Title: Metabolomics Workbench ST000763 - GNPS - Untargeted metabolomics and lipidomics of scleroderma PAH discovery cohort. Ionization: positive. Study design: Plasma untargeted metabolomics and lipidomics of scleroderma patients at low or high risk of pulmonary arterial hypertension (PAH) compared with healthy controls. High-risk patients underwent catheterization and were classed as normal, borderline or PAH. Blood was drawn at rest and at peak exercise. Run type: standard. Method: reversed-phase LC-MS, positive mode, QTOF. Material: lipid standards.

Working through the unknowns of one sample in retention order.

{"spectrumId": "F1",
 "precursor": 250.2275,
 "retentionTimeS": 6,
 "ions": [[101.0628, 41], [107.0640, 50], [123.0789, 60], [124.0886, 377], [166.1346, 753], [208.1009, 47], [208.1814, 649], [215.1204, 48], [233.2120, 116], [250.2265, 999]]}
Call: Best ion formula, uncertain: C15H28N3+. This scan alone may not settle the call. (p = 0.78).
Peak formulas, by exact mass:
- 166.1346: C9H16N3+ loss of C6H12
- 208.1814: C12H22N3+ loss of C3H6
- 250.2265: precursor

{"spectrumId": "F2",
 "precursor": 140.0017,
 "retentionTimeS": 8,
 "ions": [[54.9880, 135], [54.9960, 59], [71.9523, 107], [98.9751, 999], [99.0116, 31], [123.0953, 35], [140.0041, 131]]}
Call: Reads as inorganic or metal-containing ion. (p = 0.80)

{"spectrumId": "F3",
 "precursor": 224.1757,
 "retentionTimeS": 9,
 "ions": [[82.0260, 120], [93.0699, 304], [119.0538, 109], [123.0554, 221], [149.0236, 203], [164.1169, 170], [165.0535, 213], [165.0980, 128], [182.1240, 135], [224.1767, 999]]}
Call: Fragments with one fitting formula: 93.0699 C7H9+. No confident formula. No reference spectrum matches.

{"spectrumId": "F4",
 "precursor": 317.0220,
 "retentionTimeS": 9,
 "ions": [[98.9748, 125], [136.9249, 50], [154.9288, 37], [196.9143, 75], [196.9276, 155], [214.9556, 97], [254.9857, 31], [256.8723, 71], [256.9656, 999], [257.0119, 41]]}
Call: Reads as inorganic or metal-containing ion. (p = 0.80)

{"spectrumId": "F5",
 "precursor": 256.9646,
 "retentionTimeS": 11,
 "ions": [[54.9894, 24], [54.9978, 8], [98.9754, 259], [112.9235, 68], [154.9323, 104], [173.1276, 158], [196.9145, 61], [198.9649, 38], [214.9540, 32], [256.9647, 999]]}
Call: Reads as inorganic or metal-containing ion. (p = 0.80)

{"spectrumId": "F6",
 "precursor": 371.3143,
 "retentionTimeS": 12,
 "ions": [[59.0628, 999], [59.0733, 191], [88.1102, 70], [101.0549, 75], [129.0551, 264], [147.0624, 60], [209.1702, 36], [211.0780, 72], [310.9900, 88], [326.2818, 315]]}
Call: The ion is C22H43O4+. This scan alone may not settle the call.

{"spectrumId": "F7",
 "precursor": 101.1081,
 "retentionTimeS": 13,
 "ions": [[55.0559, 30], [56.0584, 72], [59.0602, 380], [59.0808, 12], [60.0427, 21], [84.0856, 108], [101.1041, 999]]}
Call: Losses from the precursor: C3H6 to 59.0602. Fragments with one fitting formula: 59.0602 C2H7N2+. No confident formula. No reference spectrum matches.

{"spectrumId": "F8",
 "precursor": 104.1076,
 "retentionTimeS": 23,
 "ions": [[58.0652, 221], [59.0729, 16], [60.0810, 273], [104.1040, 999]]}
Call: Losses from the precursor: C2H6O to 58.0652. Fragments with one fitting formula: 60.0810 C3H10N+, 58.0652 C3H8N+. Tentative formulas, best first: C5H14NO+ (88% of fragment height). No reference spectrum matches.

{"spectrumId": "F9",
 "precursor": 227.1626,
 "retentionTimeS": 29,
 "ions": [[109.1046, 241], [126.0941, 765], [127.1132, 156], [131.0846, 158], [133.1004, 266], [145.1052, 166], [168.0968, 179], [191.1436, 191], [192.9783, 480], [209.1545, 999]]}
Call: No confident formula. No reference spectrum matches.

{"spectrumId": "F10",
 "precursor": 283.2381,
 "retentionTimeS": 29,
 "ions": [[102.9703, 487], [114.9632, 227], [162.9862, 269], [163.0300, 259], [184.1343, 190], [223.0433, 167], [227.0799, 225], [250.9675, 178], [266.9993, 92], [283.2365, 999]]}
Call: No confident formula. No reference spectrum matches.

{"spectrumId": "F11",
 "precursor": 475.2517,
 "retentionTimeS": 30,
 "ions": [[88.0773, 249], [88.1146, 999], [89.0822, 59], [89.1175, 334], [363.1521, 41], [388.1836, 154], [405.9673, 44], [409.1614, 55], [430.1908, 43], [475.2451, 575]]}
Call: Best ion formula, uncertain: C27H32N5O3+. The selected precursor is its M+1 isotope peak.

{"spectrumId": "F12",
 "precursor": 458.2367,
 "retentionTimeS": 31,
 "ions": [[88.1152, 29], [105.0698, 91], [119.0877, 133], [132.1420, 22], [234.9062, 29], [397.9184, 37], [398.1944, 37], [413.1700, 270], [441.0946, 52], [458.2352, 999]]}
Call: Fragments with one fitting formula: 105.0698 C8H9+. No confident formula. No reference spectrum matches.

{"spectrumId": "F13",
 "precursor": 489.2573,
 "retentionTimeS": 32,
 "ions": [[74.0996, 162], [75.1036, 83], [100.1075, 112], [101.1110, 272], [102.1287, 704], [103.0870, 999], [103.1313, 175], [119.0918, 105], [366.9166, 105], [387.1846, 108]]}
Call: Fragments with one fitting formula: 103.0870 C4H11N2O+, 102.1287 C6H16N+. No confident formula. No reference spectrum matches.

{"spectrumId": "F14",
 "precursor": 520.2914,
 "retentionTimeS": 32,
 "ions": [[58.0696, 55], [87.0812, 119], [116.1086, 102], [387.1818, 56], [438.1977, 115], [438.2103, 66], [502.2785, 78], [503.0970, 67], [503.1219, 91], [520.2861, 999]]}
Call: Fragments with one fitting formula: 87.0812 C5H11O+. No confident formula. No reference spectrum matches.

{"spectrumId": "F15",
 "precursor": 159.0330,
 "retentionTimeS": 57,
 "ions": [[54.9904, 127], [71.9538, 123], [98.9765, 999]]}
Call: Reads as inorganic or metal-containing ion. (p = 0.80)
